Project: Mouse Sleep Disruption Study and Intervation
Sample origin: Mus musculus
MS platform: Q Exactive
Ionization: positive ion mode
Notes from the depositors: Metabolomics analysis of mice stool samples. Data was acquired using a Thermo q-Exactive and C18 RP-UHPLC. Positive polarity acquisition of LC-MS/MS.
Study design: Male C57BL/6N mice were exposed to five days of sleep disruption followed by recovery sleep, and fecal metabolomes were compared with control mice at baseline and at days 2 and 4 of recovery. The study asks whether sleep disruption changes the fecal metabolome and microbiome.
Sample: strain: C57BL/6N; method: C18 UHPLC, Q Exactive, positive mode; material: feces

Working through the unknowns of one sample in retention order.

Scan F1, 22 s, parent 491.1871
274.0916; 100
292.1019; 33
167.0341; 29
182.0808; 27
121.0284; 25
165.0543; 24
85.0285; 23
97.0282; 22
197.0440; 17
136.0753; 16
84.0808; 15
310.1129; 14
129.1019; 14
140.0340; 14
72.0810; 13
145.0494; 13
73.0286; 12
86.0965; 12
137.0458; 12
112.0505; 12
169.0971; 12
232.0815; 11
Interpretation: Low-mass fragments fit 140.0340 C6H6NO3+, 86.0965 C5H12N+, 85.0285 C4H5O2+, 84.0808 C5H10N+, 73.0286 C3H5O2+, 72.0810 C4H10N+. Ranked ion formulas (unconfirmed): C20H31N2O12+ 0.34. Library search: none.

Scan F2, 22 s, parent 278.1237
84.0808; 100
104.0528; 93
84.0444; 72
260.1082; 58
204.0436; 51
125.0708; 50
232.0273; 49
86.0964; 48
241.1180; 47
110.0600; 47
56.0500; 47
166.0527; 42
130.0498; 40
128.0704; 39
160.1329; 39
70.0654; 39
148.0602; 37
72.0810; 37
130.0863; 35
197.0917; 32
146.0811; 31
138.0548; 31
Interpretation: Neutral losses: C5H8O4 to 146.0811. Low-mass fragments fit 146.0811 C6H12NO3+, 130.0498 C5H8NO3+, 86.0964 C5H12N+, 84.0808 C5H10N+, 84.0444 C4H6NO+, 72.0810 C4H10N+, 70.0654 C4H8N+, 56.0500 C3H6N+. Commonly read as 86.0964 (leucine or isoleucine immonium), 84.0808 (lysine or pipecolate immonium), 84.0444 (glutamate or glutamine fragment), though other structures fit. No confident formula. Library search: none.

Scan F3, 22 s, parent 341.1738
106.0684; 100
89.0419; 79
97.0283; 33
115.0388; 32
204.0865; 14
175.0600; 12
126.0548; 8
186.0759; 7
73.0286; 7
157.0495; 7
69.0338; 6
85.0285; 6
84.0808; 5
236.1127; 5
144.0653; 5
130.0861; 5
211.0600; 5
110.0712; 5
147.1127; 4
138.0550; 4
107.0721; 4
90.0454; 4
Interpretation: Low-mass fragments fit 115.0388 C5H7O3+, 85.0285 C4H5O2+, 84.0808 C5H10N+, 73.0286 C3H5O2+, 69.0338 C4H5O+. No confident formula. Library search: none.
